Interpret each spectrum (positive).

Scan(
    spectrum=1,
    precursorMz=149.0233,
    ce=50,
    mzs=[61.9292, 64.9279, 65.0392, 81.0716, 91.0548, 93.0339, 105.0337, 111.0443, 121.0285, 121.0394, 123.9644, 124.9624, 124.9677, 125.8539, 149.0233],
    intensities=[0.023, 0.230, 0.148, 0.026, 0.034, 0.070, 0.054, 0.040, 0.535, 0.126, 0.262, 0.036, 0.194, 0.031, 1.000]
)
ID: Ion formula C8H5O3+; adduct and structure open. Possibly formed in the source. Eluted at 11.9 min.

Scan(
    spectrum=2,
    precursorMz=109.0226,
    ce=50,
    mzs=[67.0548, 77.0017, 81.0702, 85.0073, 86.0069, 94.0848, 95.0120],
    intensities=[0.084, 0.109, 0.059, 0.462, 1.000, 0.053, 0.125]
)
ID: Not annotated. Eluted at 11.9 min.

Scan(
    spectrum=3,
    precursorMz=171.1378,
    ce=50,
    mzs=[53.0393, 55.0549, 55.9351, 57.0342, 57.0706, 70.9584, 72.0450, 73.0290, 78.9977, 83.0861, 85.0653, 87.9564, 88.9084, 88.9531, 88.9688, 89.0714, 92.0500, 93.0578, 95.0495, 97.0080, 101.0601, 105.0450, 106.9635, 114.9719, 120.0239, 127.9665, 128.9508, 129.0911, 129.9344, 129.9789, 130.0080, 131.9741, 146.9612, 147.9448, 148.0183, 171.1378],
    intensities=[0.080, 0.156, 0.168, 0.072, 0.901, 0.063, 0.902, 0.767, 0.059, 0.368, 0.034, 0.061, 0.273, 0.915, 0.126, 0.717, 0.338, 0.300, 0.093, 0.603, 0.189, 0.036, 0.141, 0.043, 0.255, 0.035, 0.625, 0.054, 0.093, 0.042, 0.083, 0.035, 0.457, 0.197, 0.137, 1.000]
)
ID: Best ion formula, uncertain: C10H19O2+. Much of the strong signal is not assigned to this ion. The spectrum may be mixed. Eluted at 11.9 min.

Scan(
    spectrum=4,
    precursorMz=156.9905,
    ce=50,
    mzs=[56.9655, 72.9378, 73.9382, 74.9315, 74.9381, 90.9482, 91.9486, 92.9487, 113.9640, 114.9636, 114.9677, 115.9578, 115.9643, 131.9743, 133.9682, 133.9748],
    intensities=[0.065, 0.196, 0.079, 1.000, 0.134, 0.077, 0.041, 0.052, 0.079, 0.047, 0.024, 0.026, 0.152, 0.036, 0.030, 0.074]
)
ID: Reads as inorganic or metal-containing ion. The spectrum may be mixed. Eluted at 12.0 min.

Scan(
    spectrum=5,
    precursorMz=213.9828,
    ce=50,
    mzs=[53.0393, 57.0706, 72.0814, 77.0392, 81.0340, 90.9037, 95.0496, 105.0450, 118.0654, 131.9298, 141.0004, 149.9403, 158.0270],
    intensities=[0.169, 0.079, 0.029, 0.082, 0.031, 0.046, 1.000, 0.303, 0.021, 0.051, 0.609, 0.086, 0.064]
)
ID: Unknown. The spectrum may be mixed. Eluted at 12.0 min.

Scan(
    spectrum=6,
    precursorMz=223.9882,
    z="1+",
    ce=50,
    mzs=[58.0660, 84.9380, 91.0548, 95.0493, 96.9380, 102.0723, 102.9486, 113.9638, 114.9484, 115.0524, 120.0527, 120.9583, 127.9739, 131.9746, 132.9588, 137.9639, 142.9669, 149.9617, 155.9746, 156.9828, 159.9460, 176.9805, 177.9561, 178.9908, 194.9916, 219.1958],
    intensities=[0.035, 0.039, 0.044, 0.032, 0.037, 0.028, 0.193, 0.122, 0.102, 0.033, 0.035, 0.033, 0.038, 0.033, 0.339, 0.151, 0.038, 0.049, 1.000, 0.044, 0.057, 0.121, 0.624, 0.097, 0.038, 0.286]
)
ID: Reads as inorganic or metal-containing ion. Eluted at 12.0 min.

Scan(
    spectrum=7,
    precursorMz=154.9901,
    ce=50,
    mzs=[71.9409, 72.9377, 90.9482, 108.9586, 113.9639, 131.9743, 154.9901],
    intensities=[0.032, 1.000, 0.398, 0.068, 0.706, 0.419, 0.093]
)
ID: Reads as inorganic or metal-containing ion. Eluted at 12.0 min.

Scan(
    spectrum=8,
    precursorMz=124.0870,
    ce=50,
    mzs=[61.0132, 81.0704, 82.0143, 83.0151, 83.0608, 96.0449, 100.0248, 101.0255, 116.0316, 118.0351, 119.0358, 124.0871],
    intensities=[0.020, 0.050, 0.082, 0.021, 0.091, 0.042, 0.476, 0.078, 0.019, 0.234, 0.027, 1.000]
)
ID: Ion formula C6H10N3+; adduct and structure open. The spectrum may be mixed. Eluted at 12.0 min.

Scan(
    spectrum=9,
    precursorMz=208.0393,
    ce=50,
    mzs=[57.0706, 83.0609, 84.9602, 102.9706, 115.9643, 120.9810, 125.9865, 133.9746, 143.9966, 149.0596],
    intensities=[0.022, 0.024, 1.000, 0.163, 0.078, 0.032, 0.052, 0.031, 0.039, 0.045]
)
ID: Reads as calcium adduct ion (CaC7H10N3O2+). Eluted at 12.0 min.

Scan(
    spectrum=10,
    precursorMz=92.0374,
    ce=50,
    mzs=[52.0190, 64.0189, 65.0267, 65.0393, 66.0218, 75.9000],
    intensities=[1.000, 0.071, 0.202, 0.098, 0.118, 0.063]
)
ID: Mass differences fit HCN to 65.0267. Eluted at 12.0 min.

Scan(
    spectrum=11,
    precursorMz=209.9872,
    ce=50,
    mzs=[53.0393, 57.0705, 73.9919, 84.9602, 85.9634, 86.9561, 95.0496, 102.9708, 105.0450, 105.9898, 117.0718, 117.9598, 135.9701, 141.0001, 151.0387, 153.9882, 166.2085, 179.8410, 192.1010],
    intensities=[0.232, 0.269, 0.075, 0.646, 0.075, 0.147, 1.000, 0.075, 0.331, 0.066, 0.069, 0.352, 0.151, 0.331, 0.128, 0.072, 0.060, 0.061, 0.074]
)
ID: No annotation. Eluted at 12.0 min.

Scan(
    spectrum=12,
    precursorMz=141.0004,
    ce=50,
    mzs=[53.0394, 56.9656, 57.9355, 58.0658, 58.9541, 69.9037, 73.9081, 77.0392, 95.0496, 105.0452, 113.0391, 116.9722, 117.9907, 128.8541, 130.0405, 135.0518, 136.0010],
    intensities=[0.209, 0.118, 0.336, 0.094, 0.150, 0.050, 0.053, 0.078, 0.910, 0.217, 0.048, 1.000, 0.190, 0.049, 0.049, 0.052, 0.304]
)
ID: Ion formula C6H5O2S+; adduct and structure open. Much of the strong signal is not assigned to this ion. The spectrum may be mixed. Eluted at 12.1 min.

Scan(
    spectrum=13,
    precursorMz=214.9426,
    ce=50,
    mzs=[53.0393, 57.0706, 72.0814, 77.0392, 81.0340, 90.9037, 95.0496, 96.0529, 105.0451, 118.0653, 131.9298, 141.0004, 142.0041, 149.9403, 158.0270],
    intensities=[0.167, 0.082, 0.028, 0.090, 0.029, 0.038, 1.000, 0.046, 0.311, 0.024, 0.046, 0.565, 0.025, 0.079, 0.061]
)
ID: Unknown. The spectrum may be mixed. Eluted at 12.1 min.

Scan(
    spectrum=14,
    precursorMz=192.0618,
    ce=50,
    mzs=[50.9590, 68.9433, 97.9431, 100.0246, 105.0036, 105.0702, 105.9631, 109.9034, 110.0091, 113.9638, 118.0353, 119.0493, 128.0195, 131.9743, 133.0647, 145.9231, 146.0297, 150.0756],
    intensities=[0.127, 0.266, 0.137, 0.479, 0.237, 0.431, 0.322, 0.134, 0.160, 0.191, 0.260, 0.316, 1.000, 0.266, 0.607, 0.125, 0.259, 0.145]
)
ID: Not annotated. Eluted at 12.1 min.

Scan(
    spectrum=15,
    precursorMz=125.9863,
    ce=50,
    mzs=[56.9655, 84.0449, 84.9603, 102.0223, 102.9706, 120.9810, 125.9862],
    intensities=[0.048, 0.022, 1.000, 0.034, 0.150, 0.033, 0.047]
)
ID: Reads as calcium adduct ion (CaC3H4NO2+). Eluted at 12.1 min.

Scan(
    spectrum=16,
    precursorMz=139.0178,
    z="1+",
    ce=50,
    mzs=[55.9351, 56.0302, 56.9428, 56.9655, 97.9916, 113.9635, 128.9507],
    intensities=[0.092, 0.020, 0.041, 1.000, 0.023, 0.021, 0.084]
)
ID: Reads as inorganic or metal-containing ion. Eluted at 12.1 min.

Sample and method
MS platform: Thermo Q Exactive HF hybrid Orbitrap
Study design: Particulate metabolites were measured in surface seawater near the Hawaiian coast during a volcanic eruption. Stations differ in impact from lava-driven upwelling, with one station inside a phytoplankton bloom and another oligotrophic. The study asks how community metabolism differs between them.
Sample: run type: pooled QC; material: Phytoplankton
Title: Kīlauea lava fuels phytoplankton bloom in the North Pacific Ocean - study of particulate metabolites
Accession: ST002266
